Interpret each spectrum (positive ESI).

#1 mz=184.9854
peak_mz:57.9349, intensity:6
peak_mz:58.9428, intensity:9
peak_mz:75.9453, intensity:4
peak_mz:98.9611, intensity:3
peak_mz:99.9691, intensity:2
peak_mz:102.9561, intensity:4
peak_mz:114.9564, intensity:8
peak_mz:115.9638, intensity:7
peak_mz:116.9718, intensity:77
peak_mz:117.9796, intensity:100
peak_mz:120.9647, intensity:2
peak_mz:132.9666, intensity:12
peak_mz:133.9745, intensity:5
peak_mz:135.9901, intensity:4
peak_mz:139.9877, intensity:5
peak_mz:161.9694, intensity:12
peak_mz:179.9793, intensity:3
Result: Likely inorganic or metal-containing ion. Estimated probability 0.80. RT = 4.7 min

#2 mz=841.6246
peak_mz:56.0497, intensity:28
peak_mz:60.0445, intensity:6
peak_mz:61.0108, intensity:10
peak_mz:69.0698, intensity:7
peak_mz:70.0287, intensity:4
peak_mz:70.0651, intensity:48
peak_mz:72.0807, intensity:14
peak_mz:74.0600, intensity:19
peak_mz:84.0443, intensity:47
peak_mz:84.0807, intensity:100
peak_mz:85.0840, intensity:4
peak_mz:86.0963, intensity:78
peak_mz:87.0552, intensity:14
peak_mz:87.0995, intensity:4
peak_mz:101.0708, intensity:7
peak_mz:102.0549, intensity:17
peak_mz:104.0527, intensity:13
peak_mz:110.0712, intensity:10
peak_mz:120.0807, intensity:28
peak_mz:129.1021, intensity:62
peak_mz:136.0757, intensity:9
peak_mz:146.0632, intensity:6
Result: Small ions: 136.0757 C8H10NO+, 110.0712 C5H8N3+, 102.0549 C4H8NO2+, 101.0708 C4H9N2O+, 87.0552 C3H7N2O+, 86.0963 C5H12N+, 84.0807 C5H10N+, 84.0443 C4H6NO+, 74.0600 C3H8NO+, 72.0807 C4H10N+, 70.0651 C4H8N+, 69.0698 C5H9+, 60.0445 C2H6NO+, 56.0497 C3H6N+. RT = 4.7 min

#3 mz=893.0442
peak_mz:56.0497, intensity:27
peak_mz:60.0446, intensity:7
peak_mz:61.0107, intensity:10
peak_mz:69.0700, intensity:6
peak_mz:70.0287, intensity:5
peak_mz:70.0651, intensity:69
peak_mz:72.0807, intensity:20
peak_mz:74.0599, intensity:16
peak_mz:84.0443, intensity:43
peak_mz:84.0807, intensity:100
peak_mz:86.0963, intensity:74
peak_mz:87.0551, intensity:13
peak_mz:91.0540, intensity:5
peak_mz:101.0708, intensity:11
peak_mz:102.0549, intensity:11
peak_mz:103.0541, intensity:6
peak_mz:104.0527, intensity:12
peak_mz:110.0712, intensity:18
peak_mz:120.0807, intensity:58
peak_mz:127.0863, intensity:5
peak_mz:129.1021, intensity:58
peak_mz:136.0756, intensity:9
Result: Small ions: 136.0756 C8H10NO+, 110.0712 C5H8N3+, 103.0541 C8H7+, 102.0549 C4H8NO2+, 101.0708 C4H9N2O+, 87.0551 C3H7N2O+, 86.0963 C5H12N+, 84.0807 C5H10N+, 84.0443 C4H6NO+, 74.0599 C3H8NO+, 72.0807 C4H10N+, 70.0651 C4H8N+, 69.0700 C5H9+, 60.0446 C2H6NO+, 56.0497 C3H6N+. RT = 4.6 min

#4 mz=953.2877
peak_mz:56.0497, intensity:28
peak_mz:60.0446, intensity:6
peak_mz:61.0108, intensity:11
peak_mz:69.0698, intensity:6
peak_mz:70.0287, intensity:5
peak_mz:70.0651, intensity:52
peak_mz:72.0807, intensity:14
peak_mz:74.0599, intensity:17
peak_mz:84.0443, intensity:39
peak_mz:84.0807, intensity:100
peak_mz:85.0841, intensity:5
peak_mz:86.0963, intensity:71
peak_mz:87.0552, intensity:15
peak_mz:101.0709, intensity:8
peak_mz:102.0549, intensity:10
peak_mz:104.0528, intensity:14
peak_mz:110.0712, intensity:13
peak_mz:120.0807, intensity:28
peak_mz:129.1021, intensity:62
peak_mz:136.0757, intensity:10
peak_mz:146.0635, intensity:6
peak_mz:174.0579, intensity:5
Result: Tentative composition C38H59N4O16P2S2+. This ion alone may not settle the call. Estimated probability 0.57. RT = 4.7 min.
Annotated peaks: 174.0579: C7H12NO2S+ | 146.0635: C6H12NOS+ | 136.0757: C8H10NO+ | 110.0712: C5H8N3+ | 104.0528: C4H10NS+ | 102.0549: C4H8NO2+ | 101.0709: C4H9N2O+ | 87.0552: C3H7N2O+ | 86.0963: C5H12N+ | 84.0807: C5H10N+ | 84.0443: C4H6NO+ | 74.0599: C3H8NO+ | 72.0807: C4H10N+ | 70.0651: C4H8N+ | 70.0287: C3H4NO+ | 69.0698: C5H9+ | 61.0108: C2H5S+ | 60.0446: C2H6NO+ | 56.0497: C3H6N+

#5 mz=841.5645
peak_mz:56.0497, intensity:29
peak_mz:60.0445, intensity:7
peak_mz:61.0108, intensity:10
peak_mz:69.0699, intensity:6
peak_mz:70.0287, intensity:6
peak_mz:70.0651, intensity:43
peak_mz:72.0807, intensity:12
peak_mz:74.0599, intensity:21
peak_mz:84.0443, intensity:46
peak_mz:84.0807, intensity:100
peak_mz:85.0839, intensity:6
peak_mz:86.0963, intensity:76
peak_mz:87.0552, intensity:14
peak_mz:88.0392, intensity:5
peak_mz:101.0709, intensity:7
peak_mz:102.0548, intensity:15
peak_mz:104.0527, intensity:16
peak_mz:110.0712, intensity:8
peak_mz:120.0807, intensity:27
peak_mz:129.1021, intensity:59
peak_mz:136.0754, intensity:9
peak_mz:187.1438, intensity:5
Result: Small ions: 136.0754 C8H10NO+, 110.0712 C5H8N3+, 102.0548 C4H8NO2+, 101.0709 C4H9N2O+, 88.0392 C3H6NO2+, 87.0552 C3H7N2O+, 86.0963 C5H12N+, 84.0807 C5H10N+, 84.0443 C4H6NO+, 74.0599 C3H8NO+, 72.0807 C4H10N+, 70.0651 C4H8N+, 70.0287 C3H4NO+, 69.0699 C5H9+, 60.0445 C2H6NO+, 56.0497 C3H6N+. RT = 4.6 min

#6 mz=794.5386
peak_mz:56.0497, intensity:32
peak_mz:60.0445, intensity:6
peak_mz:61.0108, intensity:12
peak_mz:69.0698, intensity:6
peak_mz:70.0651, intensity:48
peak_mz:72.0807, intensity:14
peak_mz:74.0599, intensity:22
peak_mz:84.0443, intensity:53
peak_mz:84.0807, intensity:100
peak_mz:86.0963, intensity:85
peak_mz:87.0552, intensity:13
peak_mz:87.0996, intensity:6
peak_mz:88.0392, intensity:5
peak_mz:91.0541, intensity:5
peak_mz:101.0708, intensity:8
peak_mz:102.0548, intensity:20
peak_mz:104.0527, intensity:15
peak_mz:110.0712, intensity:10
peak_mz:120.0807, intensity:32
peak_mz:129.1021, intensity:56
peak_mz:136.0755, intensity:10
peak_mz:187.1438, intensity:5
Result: Small ions: 136.0755 C8H10NO+, 110.0712 C5H8N3+, 102.0548 C4H8NO2+, 101.0708 C4H9N2O+, 91.0541 C7H7+, 88.0392 C3H6NO2+, 87.0552 C3H7N2O+, 86.0963 C5H12N+, 84.0807 C5H10N+, 84.0443 C4H6NO+, 74.0599 C3H8NO+, 72.0807 C4H10N+, 70.0651 C4H8N+, 69.0698 C5H9+, 60.0445 C2H6NO+, 56.0497 C3H6N+. RT = 4.7 min

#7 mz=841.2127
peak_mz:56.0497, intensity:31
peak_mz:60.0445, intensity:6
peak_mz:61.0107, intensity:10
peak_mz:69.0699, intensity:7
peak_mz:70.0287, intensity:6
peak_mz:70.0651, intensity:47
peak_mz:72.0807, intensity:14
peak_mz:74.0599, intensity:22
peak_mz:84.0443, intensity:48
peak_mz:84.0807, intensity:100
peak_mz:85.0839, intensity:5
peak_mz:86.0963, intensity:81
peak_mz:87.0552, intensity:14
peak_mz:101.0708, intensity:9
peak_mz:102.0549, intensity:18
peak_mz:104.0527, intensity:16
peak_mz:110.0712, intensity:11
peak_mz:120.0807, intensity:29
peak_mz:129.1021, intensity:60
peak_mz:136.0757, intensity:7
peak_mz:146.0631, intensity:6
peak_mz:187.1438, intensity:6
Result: Small ions: 136.0757 C8H10NO+, 110.0712 C5H8N3+, 102.0549 C4H8NO2+, 101.0708 C4H9N2O+, 87.0552 C3H7N2O+, 86.0963 C5H12N+, 84.0807 C5H10N+, 84.0443 C4H6NO+, 74.0599 C3H8NO+, 72.0807 C4H10N+, 70.0651 C4H8N+, 70.0287 C3H4NO+, 69.0699 C5H9+, 60.0445 C2H6NO+, 56.0497 C3H6N+. RT = 4.6 min

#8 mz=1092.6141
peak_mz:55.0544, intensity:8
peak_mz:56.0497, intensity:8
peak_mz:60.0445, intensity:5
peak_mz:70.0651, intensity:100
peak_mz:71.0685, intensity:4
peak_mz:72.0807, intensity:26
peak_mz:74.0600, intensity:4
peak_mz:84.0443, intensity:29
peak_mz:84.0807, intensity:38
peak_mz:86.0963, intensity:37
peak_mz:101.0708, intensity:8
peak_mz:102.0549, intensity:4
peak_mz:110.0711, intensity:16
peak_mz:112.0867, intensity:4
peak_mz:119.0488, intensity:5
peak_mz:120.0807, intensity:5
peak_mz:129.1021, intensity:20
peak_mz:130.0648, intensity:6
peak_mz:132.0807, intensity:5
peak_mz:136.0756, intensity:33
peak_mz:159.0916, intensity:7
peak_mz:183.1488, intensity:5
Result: Small ions: 159.0916 C10H11N2+, 136.0756 C8H10NO+, 130.0648 C9H8N+, 110.0711 C5H8N3+, 101.0708 C4H9N2O+, 86.0963 C5H12N+, 84.0807 C5H10N+, 84.0443 C4H6NO+, 72.0807 C4H10N+, 70.0651 C4H8N+, 60.0445 C2H6NO+, 56.0497 C3H6N+, 55.0544 C4H7+. RT = 4.7 min

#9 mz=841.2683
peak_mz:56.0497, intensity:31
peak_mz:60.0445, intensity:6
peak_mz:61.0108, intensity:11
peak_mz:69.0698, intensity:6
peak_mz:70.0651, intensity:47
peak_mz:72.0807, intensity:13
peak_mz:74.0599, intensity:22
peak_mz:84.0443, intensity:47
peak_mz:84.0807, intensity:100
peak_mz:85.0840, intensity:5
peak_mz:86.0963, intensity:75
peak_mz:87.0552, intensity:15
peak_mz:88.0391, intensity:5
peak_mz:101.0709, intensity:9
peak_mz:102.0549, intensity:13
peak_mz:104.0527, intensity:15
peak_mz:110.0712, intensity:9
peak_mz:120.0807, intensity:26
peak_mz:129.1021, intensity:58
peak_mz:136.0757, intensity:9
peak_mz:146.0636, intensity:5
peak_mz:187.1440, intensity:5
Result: Small ions: 136.0757 C8H10NO+, 110.0712 C5H8N3+, 102.0549 C4H8NO2+, 101.0709 C4H9N2O+, 88.0391 C3H6NO2+, 87.0552 C3H7N2O+, 86.0963 C5H12N+, 84.0807 C5H10N+, 84.0443 C4H6NO+, 74.0599 C3H8NO+, 72.0807 C4H10N+, 70.0651 C4H8N+, 69.0698 C5H9+, 60.0445 C2H6NO+, 56.0497 C3H6N+. RT = 4.6 min

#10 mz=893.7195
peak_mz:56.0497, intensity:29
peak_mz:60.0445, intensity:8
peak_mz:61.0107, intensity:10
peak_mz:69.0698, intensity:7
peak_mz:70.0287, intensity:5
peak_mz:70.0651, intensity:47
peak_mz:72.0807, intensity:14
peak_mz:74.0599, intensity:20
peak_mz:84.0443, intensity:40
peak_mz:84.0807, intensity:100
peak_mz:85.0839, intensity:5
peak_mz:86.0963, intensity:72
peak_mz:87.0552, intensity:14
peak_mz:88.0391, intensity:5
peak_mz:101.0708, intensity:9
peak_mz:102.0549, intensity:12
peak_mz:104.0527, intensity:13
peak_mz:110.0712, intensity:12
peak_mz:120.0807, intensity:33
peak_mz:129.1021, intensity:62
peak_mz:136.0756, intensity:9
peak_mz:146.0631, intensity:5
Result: Small ions: 136.0756 C8H10NO+, 110.0712 C5H8N3+, 102.0549 C4H8NO2+, 101.0708 C4H9N2O+, 87.0552 C3H7N2O+, 86.0963 C5H12N+, 84.0807 C5H10N+, 84.0443 C4H6NO+, 74.0599 C3H8NO+, 72.0807 C4H10N+, 70.0651 C4H8N+, 70.0287 C3H4NO+, 69.0698 C5H9+, 60.0445 C2H6NO+, 56.0497 C3H6N+. RT = 4.6 min

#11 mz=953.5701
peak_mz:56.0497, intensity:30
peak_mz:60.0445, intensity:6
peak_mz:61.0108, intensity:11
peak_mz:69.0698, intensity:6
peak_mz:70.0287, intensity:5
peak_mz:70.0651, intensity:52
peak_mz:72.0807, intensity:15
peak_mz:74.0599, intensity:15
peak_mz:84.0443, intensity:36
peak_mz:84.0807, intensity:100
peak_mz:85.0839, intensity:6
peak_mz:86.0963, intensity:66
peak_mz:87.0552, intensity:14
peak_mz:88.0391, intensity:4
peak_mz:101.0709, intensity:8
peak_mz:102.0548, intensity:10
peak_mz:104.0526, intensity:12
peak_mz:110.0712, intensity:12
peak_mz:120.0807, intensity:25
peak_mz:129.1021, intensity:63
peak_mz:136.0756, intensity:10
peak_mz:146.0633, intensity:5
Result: Small ions: 136.0756 C8H10NO+, 110.0712 C5H8N3+, 102.0548 C4H8NO2+, 101.0709 C4H9N2O+, 87.0552 C3H7N2O+, 86.0963 C5H12N+, 84.0807 C5H10N+, 84.0443 C4H6NO+, 74.0599 C3H8NO+, 72.0807 C4H10N+, 70.0651 C4H8N+, 69.0698 C5H9+, 60.0445 C2H6NO+, 56.0497 C3H6N+. RT = 4.6 min

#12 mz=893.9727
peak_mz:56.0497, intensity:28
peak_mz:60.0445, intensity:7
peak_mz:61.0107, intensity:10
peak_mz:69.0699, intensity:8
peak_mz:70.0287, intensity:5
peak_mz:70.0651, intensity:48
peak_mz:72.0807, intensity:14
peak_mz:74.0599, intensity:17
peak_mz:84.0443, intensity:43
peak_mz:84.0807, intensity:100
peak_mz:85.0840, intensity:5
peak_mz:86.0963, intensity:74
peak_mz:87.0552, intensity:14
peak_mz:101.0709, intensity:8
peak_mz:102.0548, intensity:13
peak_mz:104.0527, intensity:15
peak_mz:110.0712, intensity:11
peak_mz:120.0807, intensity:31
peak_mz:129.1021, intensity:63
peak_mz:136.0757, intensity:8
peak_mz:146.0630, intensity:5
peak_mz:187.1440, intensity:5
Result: Small ions: 136.0757 C8H10NO+, 110.0712 C5H8N3+, 102.0548 C4H8NO2+, 101.0709 C4H9N2O+, 87.0552 C3H7N2O+, 86.0963 C5H12N+, 84.0807 C5H10N+, 84.0443 C4H6NO+, 74.0599 C3H8NO+, 72.0807 C4H10N+, 70.0651 C4H8N+, 69.0699 C5H9+, 60.0445 C2H6NO+, 56.0497 C3H6N+. RT = 4.7 min

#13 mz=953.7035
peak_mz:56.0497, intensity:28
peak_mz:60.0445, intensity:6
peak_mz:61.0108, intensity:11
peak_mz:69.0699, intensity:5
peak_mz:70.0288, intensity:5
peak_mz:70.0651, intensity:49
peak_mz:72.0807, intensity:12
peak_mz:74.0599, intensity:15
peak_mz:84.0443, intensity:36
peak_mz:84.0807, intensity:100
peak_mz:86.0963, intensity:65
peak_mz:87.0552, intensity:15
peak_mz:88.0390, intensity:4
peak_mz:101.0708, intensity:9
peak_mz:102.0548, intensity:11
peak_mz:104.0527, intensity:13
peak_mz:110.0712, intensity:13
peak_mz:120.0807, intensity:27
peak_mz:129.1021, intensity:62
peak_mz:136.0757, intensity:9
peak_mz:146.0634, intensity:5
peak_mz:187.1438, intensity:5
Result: Small ions: 136.0757 C8H10NO+, 110.0712 C5H8N3+, 102.0548 C4H8NO2+, 101.0708 C4H9N2O+, 87.0552 C3H7N2O+, 86.0963 C5H12N+, 84.0807 C5H10N+, 84.0443 C4H6NO+, 74.0599 C3H8NO+, 72.0807 C4H10N+, 70.0651 C4H8N+, 69.0699 C5H9+, 60.0445 C2H6NO+, 56.0497 C3H6N+. RT = 4.7 min

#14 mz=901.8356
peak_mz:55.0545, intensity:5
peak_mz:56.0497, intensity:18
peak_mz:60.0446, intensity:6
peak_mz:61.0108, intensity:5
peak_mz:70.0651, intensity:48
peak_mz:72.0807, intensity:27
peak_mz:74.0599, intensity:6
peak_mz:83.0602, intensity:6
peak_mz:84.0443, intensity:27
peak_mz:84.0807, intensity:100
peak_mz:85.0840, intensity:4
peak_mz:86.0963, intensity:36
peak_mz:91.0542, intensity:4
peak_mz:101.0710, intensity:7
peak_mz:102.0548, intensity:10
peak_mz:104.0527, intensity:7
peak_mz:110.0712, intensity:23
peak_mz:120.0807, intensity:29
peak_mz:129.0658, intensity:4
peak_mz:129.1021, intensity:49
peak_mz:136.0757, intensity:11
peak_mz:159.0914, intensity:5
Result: Small ions: 136.0757 C8H10NO+, 110.0712 C5H8N3+, 102.0548 C4H8NO2+, 101.0710 C4H9N2O+, 86.0963 C5H12N+, 84.0807 C5H10N+, 84.0443 C4H6NO+, 83.0602 C4H7N2+, 74.0599 C3H8NO+, 72.0807 C4H10N+, 70.0651 C4H8N+, 60.0446 C2H6NO+, 56.0497 C3H6N+. RT = 4.6 min

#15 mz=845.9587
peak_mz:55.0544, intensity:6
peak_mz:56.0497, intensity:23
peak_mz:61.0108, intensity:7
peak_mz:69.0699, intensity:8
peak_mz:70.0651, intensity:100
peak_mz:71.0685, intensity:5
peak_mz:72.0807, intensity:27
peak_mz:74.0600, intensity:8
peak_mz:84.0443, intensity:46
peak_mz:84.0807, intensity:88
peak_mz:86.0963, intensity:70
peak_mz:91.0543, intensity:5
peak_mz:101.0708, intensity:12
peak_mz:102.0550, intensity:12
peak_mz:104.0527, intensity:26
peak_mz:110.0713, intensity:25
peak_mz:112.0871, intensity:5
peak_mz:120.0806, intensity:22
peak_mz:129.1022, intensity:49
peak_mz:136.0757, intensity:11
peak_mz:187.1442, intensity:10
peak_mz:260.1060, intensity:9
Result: Small ions: 136.0757 C8H10NO+, 110.0713 C5H8N3+, 102.0550 C4H8NO2+, 101.0708 C4H9N2O+, 91.0543 C7H7+, 86.0963 C5H12N+, 84.0807 C5H10N+, 84.0443 C4H6NO+, 74.0600 C3H8NO+, 72.0807 C4H10N+, 70.0651 C4H8N+, 69.0699 C5H9+, 56.0497 C3H6N+, 55.0544 C4H7+. RT = 4.7 min

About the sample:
Organism or sample type: Mus musculus
Instrument: Q Exactive
Run details: extract: 70% methanol; material: liver
Title: BAAT knockout mouse metabolome
Keywords: Mouse, bile acid, BAAT
MassIVE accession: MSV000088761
